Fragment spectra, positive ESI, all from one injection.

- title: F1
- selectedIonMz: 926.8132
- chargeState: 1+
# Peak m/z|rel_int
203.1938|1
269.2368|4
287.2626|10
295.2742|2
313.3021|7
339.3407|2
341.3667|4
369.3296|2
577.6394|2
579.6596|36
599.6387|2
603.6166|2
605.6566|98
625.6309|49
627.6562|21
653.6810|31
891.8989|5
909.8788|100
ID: Ion formula C59H108NO6+; adduct and structure open. This scan alone may not settle the call. Eluted at 71.3 min.

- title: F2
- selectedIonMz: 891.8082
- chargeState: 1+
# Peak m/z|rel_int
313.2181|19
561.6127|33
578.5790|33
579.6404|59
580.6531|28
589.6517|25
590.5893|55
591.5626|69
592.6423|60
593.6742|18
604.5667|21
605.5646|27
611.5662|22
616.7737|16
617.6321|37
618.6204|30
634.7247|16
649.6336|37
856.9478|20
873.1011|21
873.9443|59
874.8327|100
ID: Best ion formula, uncertain: C55H107N2O6+. This ion alone may not settle the call. Eluted at 71.2 min.

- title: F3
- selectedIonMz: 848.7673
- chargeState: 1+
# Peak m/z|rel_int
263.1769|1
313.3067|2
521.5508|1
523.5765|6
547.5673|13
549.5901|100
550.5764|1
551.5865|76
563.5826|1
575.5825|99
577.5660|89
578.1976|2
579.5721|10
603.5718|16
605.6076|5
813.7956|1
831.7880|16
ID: Best ion formula, uncertain: C53H102NO6+. Eluted at 70.9 min.

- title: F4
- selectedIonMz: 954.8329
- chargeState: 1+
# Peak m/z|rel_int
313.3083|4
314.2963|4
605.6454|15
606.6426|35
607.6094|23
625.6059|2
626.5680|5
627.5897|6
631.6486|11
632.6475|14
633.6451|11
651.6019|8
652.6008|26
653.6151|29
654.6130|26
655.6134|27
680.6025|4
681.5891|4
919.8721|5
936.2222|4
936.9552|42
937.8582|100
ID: Best ion formula, uncertain: C61H110NO6+. The selected precursor is its M+2 isotope peak. Eluted at 71.4 min.

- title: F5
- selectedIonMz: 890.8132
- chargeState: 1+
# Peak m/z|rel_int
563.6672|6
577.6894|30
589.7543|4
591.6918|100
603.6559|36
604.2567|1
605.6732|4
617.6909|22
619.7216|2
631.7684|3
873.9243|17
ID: Best ion formula, uncertain: C56H108NO6+. Eluted at 71.5 min.

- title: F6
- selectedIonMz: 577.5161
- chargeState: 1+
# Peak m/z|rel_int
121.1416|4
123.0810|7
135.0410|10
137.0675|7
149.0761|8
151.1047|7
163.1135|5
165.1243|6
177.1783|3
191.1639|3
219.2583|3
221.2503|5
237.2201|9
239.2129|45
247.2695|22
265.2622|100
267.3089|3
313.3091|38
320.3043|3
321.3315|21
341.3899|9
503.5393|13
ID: Ion formula C37H69O4+; adduct and structure open. This scan alone may not settle the call. Eluted at 71.5 min.

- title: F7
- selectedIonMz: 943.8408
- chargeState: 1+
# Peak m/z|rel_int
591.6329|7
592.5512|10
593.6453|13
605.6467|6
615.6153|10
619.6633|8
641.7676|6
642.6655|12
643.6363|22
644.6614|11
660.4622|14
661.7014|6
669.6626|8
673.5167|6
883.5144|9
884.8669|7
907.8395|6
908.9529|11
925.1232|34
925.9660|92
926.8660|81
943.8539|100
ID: Best ion formula, uncertain: C59H111N2O6+. This ion alone may not settle the call. Eluted at 71.4 min.

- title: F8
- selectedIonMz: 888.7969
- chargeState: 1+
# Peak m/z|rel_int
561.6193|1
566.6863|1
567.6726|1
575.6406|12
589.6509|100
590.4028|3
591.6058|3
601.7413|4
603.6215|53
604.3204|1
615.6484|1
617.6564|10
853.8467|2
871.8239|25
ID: Ion formula C56H106NO6+; adduct and structure open. Likely class: Glycerolipids. This scan alone may not settle the call. Eluted at 70.9 min.

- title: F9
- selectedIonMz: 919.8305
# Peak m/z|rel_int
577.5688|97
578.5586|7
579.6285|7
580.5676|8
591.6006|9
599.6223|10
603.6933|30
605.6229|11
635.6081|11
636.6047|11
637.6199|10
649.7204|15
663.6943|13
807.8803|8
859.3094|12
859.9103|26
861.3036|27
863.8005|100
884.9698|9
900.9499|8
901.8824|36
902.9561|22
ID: Best ion formula, uncertain: C57H109N2O6+. The selected precursor is its M+2 isotope peak. Eluted at 71.4 min.

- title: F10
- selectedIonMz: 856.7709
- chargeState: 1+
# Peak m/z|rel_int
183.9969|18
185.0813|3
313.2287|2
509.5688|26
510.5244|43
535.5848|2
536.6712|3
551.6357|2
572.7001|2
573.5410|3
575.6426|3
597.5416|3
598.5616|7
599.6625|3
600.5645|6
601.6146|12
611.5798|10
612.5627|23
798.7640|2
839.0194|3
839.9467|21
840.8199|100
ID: Best ion formula, uncertain: C55H102NO5+. This scan alone may not settle the call. Eluted at 71.0 min.

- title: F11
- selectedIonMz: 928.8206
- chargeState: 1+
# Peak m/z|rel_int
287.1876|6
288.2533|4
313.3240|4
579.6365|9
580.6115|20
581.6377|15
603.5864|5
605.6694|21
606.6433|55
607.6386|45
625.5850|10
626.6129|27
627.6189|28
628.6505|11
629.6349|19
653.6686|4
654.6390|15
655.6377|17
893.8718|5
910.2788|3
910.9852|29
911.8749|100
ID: Ion formula C59H108NO6+; adduct and structure open. The selected precursor is its M+2 isotope peak. Eluted at 71.3 min.

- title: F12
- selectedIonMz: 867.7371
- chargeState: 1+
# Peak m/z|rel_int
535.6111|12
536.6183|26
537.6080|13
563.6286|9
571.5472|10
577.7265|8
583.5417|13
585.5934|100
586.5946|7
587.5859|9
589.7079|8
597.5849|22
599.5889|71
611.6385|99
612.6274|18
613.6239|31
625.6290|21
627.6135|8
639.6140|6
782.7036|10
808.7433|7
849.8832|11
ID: Best ion formula, uncertain: C54H100NaO6+. This scan alone may not settle the call. Eluted at 71.1 min.

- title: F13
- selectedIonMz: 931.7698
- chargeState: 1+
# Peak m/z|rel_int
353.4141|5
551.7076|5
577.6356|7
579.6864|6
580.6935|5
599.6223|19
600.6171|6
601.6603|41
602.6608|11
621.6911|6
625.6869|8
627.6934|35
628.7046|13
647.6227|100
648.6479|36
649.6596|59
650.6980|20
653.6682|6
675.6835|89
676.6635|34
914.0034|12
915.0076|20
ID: Ion formula C59H104NaO6+; adduct and structure open. This scan alone may not settle the call. Eluted at 71.2 min.

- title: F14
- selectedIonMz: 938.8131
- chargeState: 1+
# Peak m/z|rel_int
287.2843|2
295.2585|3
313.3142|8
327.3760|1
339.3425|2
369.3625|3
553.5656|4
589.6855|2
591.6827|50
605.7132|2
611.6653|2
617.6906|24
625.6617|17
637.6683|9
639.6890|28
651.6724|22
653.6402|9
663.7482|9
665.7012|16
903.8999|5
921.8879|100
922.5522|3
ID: Best ion formula, uncertain: C60H108NO6+. This scan alone may not settle the call. Eluted at 70.9 min.

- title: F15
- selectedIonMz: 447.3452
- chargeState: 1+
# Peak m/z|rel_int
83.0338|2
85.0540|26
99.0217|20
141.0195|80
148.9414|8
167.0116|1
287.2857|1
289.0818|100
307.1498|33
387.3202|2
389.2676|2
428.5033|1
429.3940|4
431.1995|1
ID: Best ion formula, uncertain: C28H47O4+. This scan alone may not settle the call. Some main peaks are unassigned, so the spectrum may be mixed. Eluted at 71.0 min.

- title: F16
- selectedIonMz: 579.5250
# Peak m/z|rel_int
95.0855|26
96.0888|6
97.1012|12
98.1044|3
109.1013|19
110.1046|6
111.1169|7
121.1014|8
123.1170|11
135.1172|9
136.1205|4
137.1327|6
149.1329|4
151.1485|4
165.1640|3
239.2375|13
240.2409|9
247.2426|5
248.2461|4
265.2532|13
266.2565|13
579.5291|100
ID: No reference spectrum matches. No formula scored well. Fragments with one fitting formula: 165.1640 C12H21+, 151.1485 C11H19+, 149.1329 C11H17+, 137.1327 C10H17+, 135.1172 C10H15+, 123.1170 C9H15+, 121.1014 C9H13+, 111.1169 C8H15+, 109.1013 C8H13+, 97.1012 C7H13+, 95.0855 C7H11+. Eluted at 71.3 min.

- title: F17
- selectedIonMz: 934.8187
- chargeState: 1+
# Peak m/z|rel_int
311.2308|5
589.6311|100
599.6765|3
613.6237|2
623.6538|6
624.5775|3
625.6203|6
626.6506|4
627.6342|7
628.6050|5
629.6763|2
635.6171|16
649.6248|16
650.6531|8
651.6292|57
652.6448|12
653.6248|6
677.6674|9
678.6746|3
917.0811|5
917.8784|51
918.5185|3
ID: Best ion formula, uncertain: C61H108NO5+. Eluted at 71.5 min.
Peak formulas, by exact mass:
- m/z 653.6248 C45H81O2+
- m/z 651.6292 C42H83O4+
- m/z 628.6050 C42H78NO2+
- m/z 589.6311 C41H81O+

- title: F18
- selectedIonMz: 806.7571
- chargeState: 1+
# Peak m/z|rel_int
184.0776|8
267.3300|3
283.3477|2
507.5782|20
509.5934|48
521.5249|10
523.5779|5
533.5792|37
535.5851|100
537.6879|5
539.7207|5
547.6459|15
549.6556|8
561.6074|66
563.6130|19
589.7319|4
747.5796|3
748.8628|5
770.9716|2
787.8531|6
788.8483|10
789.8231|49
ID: Best ion formula, uncertain: C51H100NO5+. This scan alone may not settle the call. Eluted at 71.2 min.

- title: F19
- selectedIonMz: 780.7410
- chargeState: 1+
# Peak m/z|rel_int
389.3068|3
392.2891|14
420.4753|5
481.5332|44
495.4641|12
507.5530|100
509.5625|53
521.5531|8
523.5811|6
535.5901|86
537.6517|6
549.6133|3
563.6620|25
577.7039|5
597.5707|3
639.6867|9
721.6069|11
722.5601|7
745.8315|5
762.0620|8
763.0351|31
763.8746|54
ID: Best ion formula, uncertain: C49H98NO5+. Eluted at 71.0 min.

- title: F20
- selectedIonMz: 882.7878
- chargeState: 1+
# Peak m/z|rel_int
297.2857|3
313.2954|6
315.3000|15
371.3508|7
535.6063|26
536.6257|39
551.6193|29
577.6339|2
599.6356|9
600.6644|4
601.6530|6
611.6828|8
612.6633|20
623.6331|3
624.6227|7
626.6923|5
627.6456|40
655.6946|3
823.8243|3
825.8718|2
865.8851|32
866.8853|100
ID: Best ion formula, uncertain: C57H104NO5+. This scan alone may not settle the call. Eluted at 71.1 min.

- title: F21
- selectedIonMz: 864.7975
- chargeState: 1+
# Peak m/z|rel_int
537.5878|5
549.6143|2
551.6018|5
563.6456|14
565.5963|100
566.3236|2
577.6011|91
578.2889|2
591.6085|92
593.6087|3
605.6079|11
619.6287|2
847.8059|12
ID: Best ion formula, uncertain: C54H106NO6+. This scan alone may not settle the call. Eluted at 71.5 min.

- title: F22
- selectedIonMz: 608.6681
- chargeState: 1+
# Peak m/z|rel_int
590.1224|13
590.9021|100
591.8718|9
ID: Best ion formula, uncertain: C41H86NO+. Eluted at 70.8 min.

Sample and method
Source: Homo sapiens
Instrument: LTQ Orbitrap Velos
Run details: time: 7 hours; treatment: MERS-CoV delta16 mutant infection; method: lipidomics, positive mode; material: Calu-3 2B4 cells
Study: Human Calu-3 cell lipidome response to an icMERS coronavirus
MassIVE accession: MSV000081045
